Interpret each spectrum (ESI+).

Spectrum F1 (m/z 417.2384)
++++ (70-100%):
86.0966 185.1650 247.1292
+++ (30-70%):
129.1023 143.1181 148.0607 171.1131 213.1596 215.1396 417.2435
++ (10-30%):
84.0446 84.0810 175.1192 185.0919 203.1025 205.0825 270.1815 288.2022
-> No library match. Tentative formulas, best first: C23H33N2O5+ (94% of fragment height). Fragments with one fitting formula: 143.1181 C7H15N2O+, 86.0966 C5H12N+, 84.0810 C5H10N+, 84.0446 C4H6NO+. Elutes at 1.0 min.

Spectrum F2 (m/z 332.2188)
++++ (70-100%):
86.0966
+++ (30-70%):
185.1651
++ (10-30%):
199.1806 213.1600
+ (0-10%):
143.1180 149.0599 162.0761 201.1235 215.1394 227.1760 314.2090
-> Tentatively Leu-Val-Thr, CC(C)CC(N)C(=O)NC(C(=O)NC(C(=O)O)C(C)O)C(C)C or a related isomer (C15H29N3O5, [M+H]+). Class: Polypeptides. Elutes at 1.1 min.
Fragment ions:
  314.2090 C15H28N3O4+ loss of H2O
  227.1760 C12H23N2O2+ loss of C3H7NO3
  215.1394 C10H19N2O3+ loss of C5H11NO2
  213.1600 C11H21N2O2+ loss of C4H9NO3
  201.1235 C9H17N2O3+ loss of C6H13NO2
  199.1806 C11H23N2O+ loss of C4H7NO4
  185.1651 C10H21N2O+ loss of C5H9NO4
  162.0761 C6H12NO4+ loss of C9H18N2O
  149.0599 C9H9O2+ loss of C6H21N3O3
  143.1180 C7H15N2O+ loss of C8H15NO4
  86.0966 C5H12N+
Structure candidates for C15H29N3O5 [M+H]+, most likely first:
  Leu-Val-Thr, CC(C)CC(N)C(=O)NC(C(=O)NC(C(=O)O)C(C)O)C(C)C: 0.09
  Val-Leu-Thr, CC(C)CC(NC(=O)C(N)C(C)C)C(=O)NC(C(=O)O)C(C)O: 0.05
  Ile-Val-Thr, CCC(C)C(N)C(=O)NC(C(=O)NC(C(=O)O)C(C)O)C(C)C: 0.04
  not listed: 0.82

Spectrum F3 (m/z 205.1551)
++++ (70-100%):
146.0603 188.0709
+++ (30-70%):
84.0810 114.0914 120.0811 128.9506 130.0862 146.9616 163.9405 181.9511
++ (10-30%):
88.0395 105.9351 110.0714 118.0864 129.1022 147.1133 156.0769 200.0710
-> Tentative composition C9H21N2O3+. A better scan would help confirm this. Much of the strong signal is not assigned to this ion. Elutes at 1.1 min.

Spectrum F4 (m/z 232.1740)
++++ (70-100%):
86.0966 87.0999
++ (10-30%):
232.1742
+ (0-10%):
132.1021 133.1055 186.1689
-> [M+H]+ of C11H22N2O3; probably H-Ile-Val-OH, CCC(C)C(N)C(=O)NC(C(=O)O)C(C)C or a near isomer. The selected precursor is its M+1 isotope peak. Elutes at 1.2 min.

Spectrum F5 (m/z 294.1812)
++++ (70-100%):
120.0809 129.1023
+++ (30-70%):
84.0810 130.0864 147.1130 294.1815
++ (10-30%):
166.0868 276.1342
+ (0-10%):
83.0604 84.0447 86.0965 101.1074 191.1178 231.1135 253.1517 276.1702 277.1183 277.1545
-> [M+H]+ of C15H23N3O3; probably phenylalanyllysine, NCCCCC(NC(=O)C(N)Cc1ccccc1)C(=O)O or a near isomer. Elutes at 1.2 min.
Fragment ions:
  294.1815 C15H24N3O3+ (precursor)
  277.1545 C15H21N2O3+ loss of NH3
  276.1702 C15H22N3O2+ loss of H2O
  231.1135 C13H15N2O2+ loss of C2H9NO
  191.1178 C11H15N2O+ loss of C4H9NO2
  166.0868 C9H12NO2+ loss of C6H12N2O
  147.1130 C6H15N2O2+ loss of C9H9NO
  130.0864 C6H12NO2+ loss of C9H12N2O
  129.1023 C6H13N2O+ loss of C9H11NO2
  120.0809 C8H10N+ loss of C7H14N2O3
  101.1074 C5H13N2+ loss of C10H11NO3
  86.0965 C5H12N+
  84.0810 C5H10N+
  84.0447 C4H6NO+
  83.0604 C4H7N2+
Structure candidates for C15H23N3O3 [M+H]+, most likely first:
  phenylalanyllysine, NCCCCC(NC(=O)C(N)Cc1ccccc1)C(=O)O: 0.72
  not listed: 0.28

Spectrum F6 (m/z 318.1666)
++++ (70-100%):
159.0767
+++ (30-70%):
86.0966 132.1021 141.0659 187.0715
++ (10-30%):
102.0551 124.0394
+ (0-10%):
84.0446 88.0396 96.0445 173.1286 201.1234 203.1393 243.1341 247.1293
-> Tentatively Gly-Glu-Leu, CC(C)CC(NC(=O)C(CCC(=O)O)NC(=O)CN)C(=O)O or a related isomer (C13H23N3O6, [M+H]+). Class: Carboxylic acids and derivatives. Elutes at 1.2 min.
Fragment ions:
  247.1293 C10H19N2O5+ loss of C3H5NO
  243.1341 C11H19N2O4+ loss of C2H5NO2
  203.1393 C9H19N2O3+ loss of C4H5NO3
  201.1234 C9H17N2O3+ loss of C4H7NO3
  187.0715 C7H11N2O4+ loss of C6H13NO2
  173.1286 C8H17N2O2+ loss of C5H7NO4
  159.0767 C6H11N2O3+ loss of C7H13NO3
  141.0659 C6H9N2O2+ loss of C7H15NO4
  132.1021 C6H14NO2+ loss of C7H10N2O4
  124.0394 C6H6NO2+ loss of C7H18N2O4
  102.0551 C4H8NO2+
  96.0445 C5H6NO+
  88.0396 C3H6NO2+
  86.0966 C5H12N+
  84.0446 C4H6NO+
Structure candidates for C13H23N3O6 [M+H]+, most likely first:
  Gly-Glu-Leu, CC(C)CC(NC(=O)C(CCC(=O)O)NC(=O)CN)C(=O)O: 0.33
  Gly-Glu-Ile, CCC(C)C(NC(=O)C(CCC(=O)O)NC(=O)CN)C(=O)O: 0.09
  not listed: 0.58

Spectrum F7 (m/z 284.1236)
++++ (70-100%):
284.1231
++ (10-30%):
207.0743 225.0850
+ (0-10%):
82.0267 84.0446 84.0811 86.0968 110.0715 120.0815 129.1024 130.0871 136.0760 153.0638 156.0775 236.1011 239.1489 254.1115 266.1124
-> Tentative composition C12H18N3O5+. The call may need more than this one scan. Elutes at 1.2 min.

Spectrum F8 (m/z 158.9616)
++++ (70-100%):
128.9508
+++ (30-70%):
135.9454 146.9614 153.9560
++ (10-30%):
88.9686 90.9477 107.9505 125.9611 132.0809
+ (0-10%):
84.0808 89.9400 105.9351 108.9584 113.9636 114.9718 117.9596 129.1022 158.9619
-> Reads as inorganic or metal-containing ion. Elutes at 1.2 min.

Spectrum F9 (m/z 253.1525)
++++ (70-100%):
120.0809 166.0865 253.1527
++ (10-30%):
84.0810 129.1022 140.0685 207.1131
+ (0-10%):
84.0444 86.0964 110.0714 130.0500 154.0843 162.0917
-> Tentative composition C11H22N2NaO3+. Class: Carboxylic acids and derivatives. Elutes at 1.2 min.
Fragment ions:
  253.1527 C11H22N2NaO3+ (precursor)
  166.0865 C9H12NO2+ loss of C2H10NNaO
  162.0917 C10H12NO+ loss of CH10NNaO2
  154.0843 C6H13NNaO2+ loss of C5H9NO
  140.0685 C5H11NNaO2+ loss of C6H11NO
  130.0500 C5H8NO3+ loss of C6H14NNa
  129.1022 C6H13N2O+ loss of C5H9NaO2
  120.0809 C8H10N+ loss of C3H12NNaO3
  86.0964 C5H12N+ loss of C6H10NNaO3
  84.0810 C5H10N+ loss of C6H12NNaO3
  84.0444 C4H6NO+ loss of C7H16NNaO2

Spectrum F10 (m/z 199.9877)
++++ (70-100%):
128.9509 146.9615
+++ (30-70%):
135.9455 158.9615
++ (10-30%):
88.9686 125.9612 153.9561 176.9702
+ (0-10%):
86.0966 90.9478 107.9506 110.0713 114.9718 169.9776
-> Reads as inorganic or metal-containing ion. Elutes at 1.3 min.

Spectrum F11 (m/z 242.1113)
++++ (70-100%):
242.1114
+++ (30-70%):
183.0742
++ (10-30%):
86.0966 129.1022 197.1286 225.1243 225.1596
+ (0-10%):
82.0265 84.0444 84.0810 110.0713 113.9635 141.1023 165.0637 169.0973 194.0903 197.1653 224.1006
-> Tentative composition C8H17N3NaO4+. Elutes at 1.3 min.
Fragment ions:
  242.1114 C8H17N3NaO4+ (precursor)
  224.1006 C8H15N3NaO3+ loss of H2O
  194.0903 C7H13N3NaO2+ loss of CH4O2
  183.0742 C6H12N2NaO3+ loss of C2H5NO
  169.0973 C8H13N2O2+ loss of H4NNaO2
  165.0637 C6H10N2NaO2+ loss of C2H7NO2
  141.1023 C7H13N2O+ loss of CH4NNaO3
  129.1022 C6H13N2O+ loss of C2H4NNaO3
  110.0713 C5H8N3+ loss of C3H9NaO4
  86.0966 C5H12N+ loss of C3H5N2NaO4
  84.0810 C5H10N+ loss of C3H7N2NaO4
  84.0444 C4H6NO+ loss of C4H11N2NaO3
  82.0265 C2H5NNaO+ loss of C6H12N2O3
Structure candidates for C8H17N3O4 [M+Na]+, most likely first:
  CC(N)C(=O)NC(CO)C(O)C(N)C=O: 0.10
  not listed: 0.90

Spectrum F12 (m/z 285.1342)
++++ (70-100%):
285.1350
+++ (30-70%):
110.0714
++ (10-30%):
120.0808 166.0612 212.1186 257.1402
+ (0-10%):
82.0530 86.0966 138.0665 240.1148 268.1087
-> [M+H]+ of C15H16N4O2; probably CYCLO(-HIS-PHE), O=C1NC(Cc2cnc[nH]2)C(=O)NC1Cc1ccccc1 or a near isomer. Class: Carboxylic acids and derivatives. Elutes at 1.3 min.
Fragment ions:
  285.1350 C15H17N4O2+ (precursor)
  268.1087 C15H14N3O2+ loss of NH3
  257.1402 C14H17N4O+ loss of CO
  212.1186 C13H14N3+ loss of C2H3NO2
  166.0612 C7H8N3O2+ loss of C8H9N
  138.0665 C6H8N3O+ loss of C9H9NO
  120.0808 C8H10N+ loss of C7H7N3O2
  110.0714 C5H8N3+ loss of C10H9NO2
  86.0966 C5H12N+ loss of C10H5N3O2
Structure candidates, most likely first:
  CYCLO(-HIS-PHE), O=C1NC(Cc2cnc[nH]2)C(=O)NC1Cc1ccccc1 as [M+H]+: 0.71
  Phe-his, NC(Cc1ccccc1)C(=O)NC(Cc1cnc[nH]1)C(=O)O as [M+H-H2O]+: 0.09
  not listed: 0.20

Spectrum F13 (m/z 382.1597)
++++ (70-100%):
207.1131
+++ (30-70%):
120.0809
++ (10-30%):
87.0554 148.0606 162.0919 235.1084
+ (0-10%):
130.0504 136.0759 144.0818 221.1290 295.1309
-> [M+H]+ of C17H23N3O7; probably Ser-Phe-Glu, NC(CO)C(=O)NC(Cc1ccccc1)C(=O)NC(CCC(=O)O)C(=O)O or a near isomer. Elutes at 1.3 min.
Fragment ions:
  235.1084 C12H15N2O3+ loss of C5H9NO4
  221.1290 C12H17N2O2+ loss of C5H7NO5
  207.1131 C11H15N2O2+ loss of C6H9NO5
  162.0919 C10H12NO+
  148.0606 C5H10NO4+
  144.0818 C10H10N+
  136.0759 C8H10NO+
  130.0504 C5H8NO3+
  120.0809 C8H10N+
  87.0554 C3H7N2O+
Structure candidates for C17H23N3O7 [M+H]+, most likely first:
  Ser-Phe-Glu, NC(CO)C(=O)NC(Cc1ccccc1)C(=O)NC(CCC(=O)O)C(=O)O: 0.71
  not listed: 0.29

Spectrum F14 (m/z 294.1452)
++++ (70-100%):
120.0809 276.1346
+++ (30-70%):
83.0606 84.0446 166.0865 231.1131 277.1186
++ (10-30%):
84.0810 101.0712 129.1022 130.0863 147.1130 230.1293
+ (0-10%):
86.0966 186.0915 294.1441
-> Tentatively Gln-Phe, NC(=O)CCC(N)C(=O)NC(Cc1ccccc1)C(=O)O or a related isomer (C14H19N3O4, [M+H]+). Class: Carboxylic acids and derivatives. Elutes at 1.3 min.
Fragment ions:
  294.1441 C14H20N3O4+ (precursor)
  277.1186 C14H17N2O4+ loss of NH3
  276.1346 C14H18N3O3+ loss of H2O
  231.1131 C13H15N2O2+ loss of CH5NO2
  230.1293 C13H16N3O+ loss of CH2O2 + H2O
  186.0915 C12H12NO+ loss of C2H8N2O3
  166.0865 C9H12NO2+ loss of C5H8N2O2
  147.1130 C6H15N2O2+ loss of C8H5NO2
  130.0863 C6H12NO2+ loss of C8H8N2O2
  129.1022 C6H13N2O+ loss of C8H7NO3
  120.0809 C8H10N+ loss of C6H10N2O4
  101.0712 C4H9N2O+ loss of C10H11NO3
  86.0966 C5H12N+
  84.0810 C5H10N+
  84.0446 C4H6NO+
  83.0606 C4H7N2+
Structure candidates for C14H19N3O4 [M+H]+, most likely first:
  Gln-Phe, NC(=O)CCC(N)C(=O)NC(Cc1ccccc1)C(=O)O: 0.68
  not listed: 0.32

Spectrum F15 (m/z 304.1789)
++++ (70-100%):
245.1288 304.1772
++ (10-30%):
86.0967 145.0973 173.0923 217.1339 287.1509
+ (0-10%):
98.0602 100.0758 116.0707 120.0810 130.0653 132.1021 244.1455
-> Tentative composition C15H22N5O2+. Elutes at 1.4 min.
Fragment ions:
  304.1772 C15H22N5O2+ (precursor)
  287.1509 C15H19N4O2+ loss of NH3
  245.1288 C14H17N2O2+ loss of CH5N3
  244.1455 C14H18N3O+ loss of CH4N2O
  217.1339 C13H17N2O+ loss of C2H5N3O
  145.0973 C6H13N2O2+ loss of C9H9N3
  132.1021 C6H14NO2+ loss of C9H8N4
  130.0653 C9H8N+ loss of C6H14N4O2
  120.0810 C8H10N+ loss of C7H12N4O2
  116.0707 C5H10NO2+ loss of C10H12N4
  100.0758 C5H10NO+
  98.0602 C5H8NO+
  86.0967 C5H12N+
Structure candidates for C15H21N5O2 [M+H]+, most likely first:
  N=C(N)NCCCC1NC(=O)C(Cc2ccccc2)NC1=O: 0.17
  not listed: 0.83

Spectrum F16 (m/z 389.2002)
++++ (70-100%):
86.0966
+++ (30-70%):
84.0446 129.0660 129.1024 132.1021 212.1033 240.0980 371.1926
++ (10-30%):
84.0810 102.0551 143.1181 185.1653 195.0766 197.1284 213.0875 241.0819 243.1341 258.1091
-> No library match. Tentative formulas, best first: C14H30N4NaO7+ (95% of fragment height). Fragments with one fitting formula: 143.1181 C7H15N2O+, 132.1021 C6H14NO2+, 129.1024 C6H13N2O+, 129.0660 C5H9N2O2+, 102.0551 C4H8NO2+, 86.0966 C5H12N+, 84.0810 C5H10N+, 84.0446 C4H6NO+. Elutes at 1.4 min.

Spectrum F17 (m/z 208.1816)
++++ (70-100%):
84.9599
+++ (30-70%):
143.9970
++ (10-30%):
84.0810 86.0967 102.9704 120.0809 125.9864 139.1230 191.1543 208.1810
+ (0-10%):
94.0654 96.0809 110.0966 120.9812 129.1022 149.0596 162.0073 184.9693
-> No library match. No formula scored well. Neutral losses: NH3 to 191.1543. Fragments with one fitting formula: 139.1230 C8H15N2+, 120.0809 C8H10N+, 110.0966 C7H12N+, 96.0809 C6H10N+, 86.0967 C5H12N+, 84.0810 C5H10N+. Elutes at 1.4 min.

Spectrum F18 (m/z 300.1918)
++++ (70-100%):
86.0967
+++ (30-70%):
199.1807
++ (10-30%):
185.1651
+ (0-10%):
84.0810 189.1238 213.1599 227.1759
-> Tentatively Ala-Pro-Ile, CCC(C)C(NC(=O)C1CCCN1C(=O)C(C)N)C(=O)O or a related isomer (C14H25N3O4, [M+H]+). A better scan would help confirm this. Elutes at 1.4 min.
Fragment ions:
  227.1759 C12H23N2O2+ loss of C2H3NO2
  213.1599 C11H21N2O2+ loss of C3H5NO2
  199.1807 C11H23N2O+ loss of C3H3NO3
  189.1238 C8H17N2O3+ loss of C6H9NO
  185.1651 C10H21N2O+ loss of C4H5NO3
  86.0967 C5H12N+
  84.0810 C5H10N+
Structure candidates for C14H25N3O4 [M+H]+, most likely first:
  Ala-Pro-Ile, CCC(C)C(NC(=O)C1CCCN1C(=O)C(C)N)C(=O)O: 0.24
  Ala-Ile-Pro, CCC(C)C(NC(=O)C(C)N)C(=O)N1CCCC1C(=O)O: 0.07
  Ala-Pro-Leu, CC(C)CC(NC(=O)C1CCCN1C(=O)C(C)N)C(=O)O: 0.05
  Ala-Leu-Pro, CC(C)CC(NC(=O)C(C)N)C(=O)N1CCCC1C(=O)O: 0.03
  not listed: 0.61

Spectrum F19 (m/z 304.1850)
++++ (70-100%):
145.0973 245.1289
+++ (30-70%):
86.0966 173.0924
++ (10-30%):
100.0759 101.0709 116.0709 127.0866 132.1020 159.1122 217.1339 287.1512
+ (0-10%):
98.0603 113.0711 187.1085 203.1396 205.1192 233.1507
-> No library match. No formula scored well. Fragments with one fitting formula: 145.0973 C6H13N2O2+, 116.0709 C5H10NO2+, 113.0711 C5H9N2O+, 101.0709 C4H9N2O+, 100.0759 C5H10NO+, 98.0603 C5H8NO+, 86.0966 C5H12N+. Elutes at 1.5 min.

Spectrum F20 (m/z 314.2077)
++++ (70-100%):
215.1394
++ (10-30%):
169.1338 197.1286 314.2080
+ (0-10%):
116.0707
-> [M+H]+ of C15H27N3O4; probably Val-Pro-Val, CC(C)C(N)C(=O)N1CCCC1C(=O)NC(C(=O)O)C(C)C or a near isomer. Elutes at 1.5 min.
Fragment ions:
  314.2080 C15H28N3O4+ (precursor)
  215.1394 C10H19N2O3+ loss of C5H9NO
  197.1286 C10H17N2O2+ loss of C5H11NO2
  169.1338 C9H17N2O+ loss of C6H11NO3
  116.0707 C5H10NO2+ loss of C10H18N2O2
Structure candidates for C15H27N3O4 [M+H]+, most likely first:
  Val-Pro-Val, CC(C)C(N)C(=O)N1CCCC1C(=O)NC(C(=O)O)C(C)C: 0.71
  not listed: 0.29

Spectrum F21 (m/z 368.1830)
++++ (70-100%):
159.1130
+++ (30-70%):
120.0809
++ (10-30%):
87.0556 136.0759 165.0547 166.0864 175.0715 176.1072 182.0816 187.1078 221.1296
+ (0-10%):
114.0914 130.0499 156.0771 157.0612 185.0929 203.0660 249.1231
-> Tentatively Ser-Val-Tyr, CC(C)C(NC(=O)C(N)CO)C(=O)NC(Cc1ccc(O)cc1)C(=O)O or a related isomer (C17H25N3O6, [M+H]+). Elutes at 1.5 min.
Fragment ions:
  249.1231 C13H17N2O3+ loss of C4H9NO3
  221.1296 C12H17N2O2+ loss of C5H9NO4
  203.0660 C7H11N2O5+ loss of C10H15NO
  187.1078 C8H15N2O3+ loss of C9H11NO3
  185.0929 C8H13N2O3+ loss of C9H13NO3
  182.0816 C9H12NO3+ loss of C8H14N2O3
  176.1072 C11H14NO+ loss of C6H12N2O5
  175.0715 C6H11N2O4+ loss of C11H15NO2
  166.0864 C9H12NO2+
  165.0547 C9H9O3+
  159.1130 C7H15N2O2+
  157.0612 C6H9N2O3+
  156.0771 C6H10N3O2+
  136.0759 C8H10NO+
  130.0499 C5H8NO3+
  120.0809 C8H10N+
  114.0914 C6H12NO+
  87.0556 C3H7N2O+
Structure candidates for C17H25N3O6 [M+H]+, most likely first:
  Ser-Val-Tyr, CC(C)C(NC(=O)C(N)CO)C(=O)NC(Cc1ccc(O)cc1)C(=O)O: 0.32
  Val-Ser-Tyr, CC(C)C(N)C(=O)NC(CO)C(=O)NC(Cc1ccc(O)cc1)C(=O)O: 0.09
  not listed: 0.59

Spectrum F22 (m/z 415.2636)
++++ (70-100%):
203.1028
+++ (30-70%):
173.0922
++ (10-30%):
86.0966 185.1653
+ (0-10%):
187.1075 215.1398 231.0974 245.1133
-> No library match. No formula scored well. Fragments with one fitting formula: 173.0922 C7H13N2O3+, 86.0966 C5H12N+. Elutes at 1.5 min.

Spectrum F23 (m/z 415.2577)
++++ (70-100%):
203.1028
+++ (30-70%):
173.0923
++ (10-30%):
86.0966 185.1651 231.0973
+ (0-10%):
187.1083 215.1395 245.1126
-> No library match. No formula scored well. Fragments with one fitting formula: 173.0923 C7H13N2O3+, 86.0966 C5H12N+. Elutes at 1.5 min.

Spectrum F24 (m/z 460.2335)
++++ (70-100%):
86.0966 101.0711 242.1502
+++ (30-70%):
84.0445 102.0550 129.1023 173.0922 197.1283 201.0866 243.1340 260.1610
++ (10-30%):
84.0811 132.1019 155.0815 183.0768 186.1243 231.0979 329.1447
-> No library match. No formula scored well. Fragments with one fitting formula: 173.0922 C7H13N2O3+, 102.0550 C4H8NO2+, 101.0711 C4H9N2O+, 86.0966 C5H12N+, 84.0811 C5H10N+, 84.0445 C4H6NO+. Elutes at 1.6 min.

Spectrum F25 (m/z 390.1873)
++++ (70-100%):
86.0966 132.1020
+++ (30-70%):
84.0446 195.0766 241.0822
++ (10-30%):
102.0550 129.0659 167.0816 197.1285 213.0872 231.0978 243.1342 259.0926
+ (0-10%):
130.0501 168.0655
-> Tentatively Glu-Glu-Leu, CC(C)CC(NC(=O)C(CCC(=O)O)NC(=O)C(N)CCC(=O)O)C(=O)O or a related isomer (C16H27N3O8, [M+H]+). Class: Polypeptides. Elutes at 1.6 min.
Fragment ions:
  259.0926 C10H15N2O6+ loss of C6H13NO2
  243.1342 C11H19N2O4+ loss of C5H9NO4
  241.0822 C10H13N2O5+ loss of C6H15NO3
  231.0978 C9H15N2O5+ loss of C7H13NO3
  213.0872 C9H13N2O4+ loss of C7H15NO4
  197.1285 C10H17N2O2+ loss of C6H11NO6
  195.0766 C9H11N2O3+ loss of C7H17NO5
  168.0655 C8H10NO3+
  167.0816 C8H11N2O2+
  132.1020 C6H14NO2+
  130.0501 C5H8NO3+
  129.0659 C5H9N2O2+
  102.0550 C4H8NO2+
  86.0966 C5H12N+
  84.0446 C4H6NO+
Structure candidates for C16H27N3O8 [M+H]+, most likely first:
  Glu-Glu-Leu, CC(C)CC(NC(=O)C(CCC(=O)O)NC(=O)C(N)CCC(=O)O)C(=O)O: 0.34
  Glu-Glu-Ile, CCC(C)C(NC(=O)C(CCC(=O)O)NC(=O)C(N)CCC(=O)O)C(=O)O: 0.10
  not listed: 0.56

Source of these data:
Sample origin: Bacillus subtilis
Instrument: Q Exactive
Title: Bacillus-Fungus interaction IV
